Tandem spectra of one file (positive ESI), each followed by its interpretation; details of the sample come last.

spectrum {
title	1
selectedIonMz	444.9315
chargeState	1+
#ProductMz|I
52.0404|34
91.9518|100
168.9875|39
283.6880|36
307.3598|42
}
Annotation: Likely inorganic or metal-containing ion. Confidence 0.65. Retention time: 24.0 min. CE 27.5.

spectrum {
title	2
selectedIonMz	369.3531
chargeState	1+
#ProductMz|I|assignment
81.0700|8|C6H9+
91.9518|15|
95.0860|13|C7H11+
109.1016|13|C8H13+
120.0877|8|
121.1017|9|C9H13+
123.1173|9|C9H15+
133.1019|15|C10H13+
135.1172|18|C10H15+
147.1175|28|C11H15+
161.1332|22|C12H17+
175.1494|15|C13H19+ (loss of C14H26)
189.1647|9|C14H21+ (loss of C13H24)
369.3524|100|C27H45+ precursor
}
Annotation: [M+H-H2O]+ of C27H46O; a weak lead is Cholesterol, CC(C)CCCC(C)C1CCC2C3CC=C4CC(O)CCC4(C)C3CCC12C or something close to it. Confidence 0.54. Retention time: 23.6 min. CE 27.5.
Chance of each structure: 5-beta-cholestan-3-beta,6-beta-diol, CC(C)CCCC(C)C1CCC2C3CC(O)C4CC(O)CCC4(C)C3CCC12C as [M+H-2H2O]+: 0.11; 5beta-cholestane-3alpha,7alpha-diol, CC(C)CCCC(C)C1CCC2C3C(O)CC4CC(O)CCC4(C)C3CCC12C as [M+H-2H2O]+: 0.09; Cholesterol, CC(C)CCCC(C)C1CCC2C3CC=C4CC(O)CCC4(C)C3CCC12C as [M+H-H2O]+: 0.06; 5alpha-Hydroxycholesterol, CC(C)CCCC(C)C1CCC2C3CCC4(O)CC(O)CCC4(C)C3CCC12C as [M+H-2H2O]+: 0.04; not listed: 0.70

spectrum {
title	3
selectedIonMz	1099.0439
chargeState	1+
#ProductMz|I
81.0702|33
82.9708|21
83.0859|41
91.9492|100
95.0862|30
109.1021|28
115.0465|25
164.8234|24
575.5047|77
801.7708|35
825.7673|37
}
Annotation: Tentative composition C71H136NO6+. A better scan would help confirm this. Retention time: 23.2 min. CE 27.5.

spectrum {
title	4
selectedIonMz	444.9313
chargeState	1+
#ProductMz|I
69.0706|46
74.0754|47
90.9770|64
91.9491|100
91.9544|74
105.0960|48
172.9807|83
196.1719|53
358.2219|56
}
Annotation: Likely inorganic or metal-containing ion. A better scan would help confirm this. Confidence 0.78. Retention time: 24.3 min. CE 27.5.

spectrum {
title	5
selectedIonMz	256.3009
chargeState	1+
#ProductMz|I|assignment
60.0812|1|C3H10N+ (loss of C14H28)
91.9493|1|
105.0259|1|
256.3005|100|C17H38N+ precursor
}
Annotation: [M]+ of C17H38N; a weak lead is Trimethyltetradecylammonium, CCCCCCCCCCCCCC[N+](C)(C)C or something close to it. Class: Organonitrogen compounds. Confidence 0.63. Retention time: 23.4 min. CE 27.5.
Chance of each structure for C17H38N [M]+: Trimethyltetradecylammonium, CCCCCCCCCCCCCC[N+](C)(C)C: 0.63; not listed: 0.37

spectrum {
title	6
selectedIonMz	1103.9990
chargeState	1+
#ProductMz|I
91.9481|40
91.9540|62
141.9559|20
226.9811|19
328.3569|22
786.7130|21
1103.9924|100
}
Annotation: Composition C71H132NaO6+; not identified further. Another ion of the same compound would help confirm this. Some main peaks are unassigned, so the spectrum may be mixed. Retention time: 23.2 min. CE 27.5.

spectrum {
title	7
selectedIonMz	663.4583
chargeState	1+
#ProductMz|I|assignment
52.0419|10|
91.9504|43|
97.0861|12|
158.0628|12|
210.9685|12|
439.2039|28|C26H32O4P+
495.2687|100|C30H40O4P+ (loss of C12H24)
551.3306|46|C34H48O4P+ (loss of C8H16)
}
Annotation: Likely Tris(2,4-di-tert-butylphenyl)phosphate, CC(C)(C)c1ccc(OP(=O)(Oc2ccc(C(C)(C)C)cc2C(C)(C)C)Oc2ccc(C(C)(C)C)cc2C(C)(C)C)c(C(C)(C)C)c1 (C42H63O4P, [M+H]+). Confidence 0.75. Retention time: 24.5 min. CE 27.5.
Chance of each structure for C42H63O4P [M+H]+: Tris(2,4-di-tert-butylphenyl)phosphate, CC(C)(C)c1ccc(OP(=O)(Oc2ccc(C(C)(C)C)cc2C(C)(C)C)Oc2ccc(C(C)(C)C)cc2C(C)(C)C)c(C(C)(C)C)c1: 0.75; tris(3,5-ditert-butylphenyl) phosphate, CC(C)(C)c1cc(OP(=O)(Oc2cc(C(C)(C)C)cc(C(C)(C)C)c2)Oc2cc(C(C)(C)C)cc(C(C)(C)C)c2)cc(C(C)(C)C)c1: 0.04; not listed: 0.21

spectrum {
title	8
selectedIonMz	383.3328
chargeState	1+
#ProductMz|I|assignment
70.0981|2|
71.0853|2|C5H11+
81.0700|11|C6H9+
90.8811|2|
91.9528|4|
247.2443|3|C18H31+ (loss of C9H12O)
264.7126|2|
300.9893|2|
383.3317|100|C27H43O+ precursor
}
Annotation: Tentative composition C27H43O+. A better scan would help confirm this. Confidence 0.70. Retention time: 23.3 min. CE 27.5.
Chance of each structure for C27H42O [M+H]+: 3,5-cholestadien-7-one, CC(C)CCCC(C)C1CCC2C3C(=O)C=C4C=CCCC4(C)C3CCC12C: 0.26; CC(C)CCCC(C)C1CCC2C3C(C=O)=C4C=CCCC4(C)C3CCC12C: 0.03; not listed: 0.71

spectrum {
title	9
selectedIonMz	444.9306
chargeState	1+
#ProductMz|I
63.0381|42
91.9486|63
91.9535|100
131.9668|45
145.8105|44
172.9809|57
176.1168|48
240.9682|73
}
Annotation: Likely inorganic or metal-containing ion. Confidence 0.65. Retention time: 25.4 min. CE 27.5.

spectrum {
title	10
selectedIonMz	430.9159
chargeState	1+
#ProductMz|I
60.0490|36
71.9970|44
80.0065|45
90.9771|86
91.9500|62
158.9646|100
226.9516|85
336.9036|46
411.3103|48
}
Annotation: Likely inorganic or metal-containing ion. Confidence 0.80. Retention time: 23.4 min. CE 27.5.

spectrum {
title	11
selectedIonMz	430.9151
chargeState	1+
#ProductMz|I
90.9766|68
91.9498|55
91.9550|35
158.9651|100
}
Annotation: Likely inorganic or metal-containing ion. Confidence 0.80. Retention time: 24.5 min. CE 27.5.

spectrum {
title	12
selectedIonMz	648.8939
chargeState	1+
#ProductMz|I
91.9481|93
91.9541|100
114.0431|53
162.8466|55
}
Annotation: Likely inorganic or metal-containing ion. Confidence 0.65. Retention time: 25.4 min. CE 27.5.

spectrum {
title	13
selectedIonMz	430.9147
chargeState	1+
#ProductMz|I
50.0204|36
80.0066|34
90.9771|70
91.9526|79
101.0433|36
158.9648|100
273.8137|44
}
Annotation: Probably not a sample metabolite as such: salt cluster ion, C6O6F9Na4+. Confidence 0.94. Retention time: 25.2 min. CE 27.5.

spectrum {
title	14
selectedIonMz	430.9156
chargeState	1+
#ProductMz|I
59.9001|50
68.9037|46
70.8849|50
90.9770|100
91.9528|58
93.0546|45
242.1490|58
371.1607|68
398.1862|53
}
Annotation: Likely inorganic or metal-containing ion. A better scan would help confirm this. Confidence 0.78. Retention time: 23.8 min. CE 27.5.

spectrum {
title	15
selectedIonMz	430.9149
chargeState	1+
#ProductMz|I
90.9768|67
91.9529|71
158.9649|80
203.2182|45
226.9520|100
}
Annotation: Likely inorganic or metal-containing ion. Confidence 0.80. Retention time: 24.8 min. CE 27.5.

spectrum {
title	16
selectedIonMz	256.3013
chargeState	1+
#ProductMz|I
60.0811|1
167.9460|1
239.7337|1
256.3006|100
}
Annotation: Tentative composition C17H38N+. Retention time: 23.0 min. CE 27.5.

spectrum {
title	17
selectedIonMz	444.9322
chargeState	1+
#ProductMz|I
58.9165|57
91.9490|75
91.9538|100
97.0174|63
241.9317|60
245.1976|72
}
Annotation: Likely inorganic or metal-containing ion. Confidence 0.65. Retention time: 23.2 min. CE 27.5.

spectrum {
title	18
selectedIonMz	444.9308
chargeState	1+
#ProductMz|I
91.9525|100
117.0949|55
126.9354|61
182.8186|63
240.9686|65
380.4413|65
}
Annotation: Likely inorganic or metal-containing ion. Confidence 0.65. Retention time: 25.1 min. CE 27.5.

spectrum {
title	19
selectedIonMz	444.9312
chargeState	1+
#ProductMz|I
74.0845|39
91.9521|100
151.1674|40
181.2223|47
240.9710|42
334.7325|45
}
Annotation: Likely inorganic or metal-containing ion. A better scan would help confirm this. Confidence 0.78. Retention time: 24.7 min. CE 27.5.

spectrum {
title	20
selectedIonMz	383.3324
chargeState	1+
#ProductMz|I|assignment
81.0702|6|C6H9+
91.9533|3|
188.9567|2|
247.2433|3|C18H31+ (loss of C9H12O)
383.3320|100|C27H43O+ precursor
}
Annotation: Tentative composition C27H43O+. Confidence 0.60. Retention time: 24.1 min. CE 27.5.

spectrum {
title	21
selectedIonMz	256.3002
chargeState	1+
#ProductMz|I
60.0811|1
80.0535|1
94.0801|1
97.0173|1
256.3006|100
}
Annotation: Composition C17H38N+; not identified further. Retention time: 25.3 min. CE 27.5.

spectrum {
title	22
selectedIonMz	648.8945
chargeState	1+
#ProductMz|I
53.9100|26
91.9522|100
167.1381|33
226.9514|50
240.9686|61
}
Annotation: Likely inorganic or metal-containing ion. Confidence 0.65. Retention time: 24.8 min. CE 27.5.

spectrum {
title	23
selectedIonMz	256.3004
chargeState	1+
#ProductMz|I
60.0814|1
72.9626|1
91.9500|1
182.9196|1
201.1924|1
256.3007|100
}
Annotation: Tentative composition C17H38N+. Retention time: 24.5 min. CE 27.5.

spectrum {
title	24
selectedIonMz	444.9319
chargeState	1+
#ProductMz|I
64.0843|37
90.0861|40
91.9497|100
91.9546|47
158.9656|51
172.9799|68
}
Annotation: Likely inorganic or metal-containing ion. A better scan would help confirm this. Confidence 0.78. Retention time: 23.6 min. CE 27.5.

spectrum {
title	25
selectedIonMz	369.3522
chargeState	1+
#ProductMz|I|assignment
51.9447|8|
69.0439|11|
81.0703|21|C6H9+
91.9522|12|
95.0862|13|C7H11+
109.1013|14|C8H13+
135.1170|18|C10H15+
147.1173|14|C11H15+
161.1322|19|C12H17+
259.2441|18|C19H31+ (loss of C8H14)
369.3529|100|C27H45+ precursor
}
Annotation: [M+H-H2O]+ of C27H46O; a weak lead is Cholesterol, CC(C)CCCC(C)C1CCC2C3CC=C4CC(O)CCC4(C)C3CCC12C or something close to it. Confidence 0.62. Retention time: 24.9 min. CE 27.5.
Chance of each structure: 5beta-cholestane-3alpha,7alpha-diol, CC(C)CCCC(C)C1CCC2C3C(O)CC4CC(O)CCC4(C)C3CCC12C as [M+H-2H2O]+: 0.12; Cholesterol, CC(C)CCCC(C)C1CCC2C3CC=C4CC(O)CCC4(C)C3CCC12C as [M+H-H2O]+: 0.05; not listed: 0.83

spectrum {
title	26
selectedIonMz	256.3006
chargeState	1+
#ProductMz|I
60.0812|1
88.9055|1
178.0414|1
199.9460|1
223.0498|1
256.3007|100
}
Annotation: Tentative composition C17H38N+. Retention time: 23.8 min. CE 27.5.

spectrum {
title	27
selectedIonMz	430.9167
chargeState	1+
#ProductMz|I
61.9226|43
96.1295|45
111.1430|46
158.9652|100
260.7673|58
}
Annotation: Likely inorganic or metal-containing ion. Confidence 0.65. Retention time: 23.0 min. CE 27.5.

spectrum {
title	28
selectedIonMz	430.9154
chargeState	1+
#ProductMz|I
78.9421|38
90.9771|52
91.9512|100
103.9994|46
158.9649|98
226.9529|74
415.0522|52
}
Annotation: Likely inorganic or metal-containing ion. Confidence 0.80. Retention time: 24.1 min. CE 27.5.

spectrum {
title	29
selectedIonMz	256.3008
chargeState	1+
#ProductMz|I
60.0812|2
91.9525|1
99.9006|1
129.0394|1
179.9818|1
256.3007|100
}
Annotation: Tentative composition C17H38N+. Retention time: 24.2 min. CE 27.5.

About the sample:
MS platform: Thermo Q Exactive Orbitrap
Run type: pooled QC
Sample: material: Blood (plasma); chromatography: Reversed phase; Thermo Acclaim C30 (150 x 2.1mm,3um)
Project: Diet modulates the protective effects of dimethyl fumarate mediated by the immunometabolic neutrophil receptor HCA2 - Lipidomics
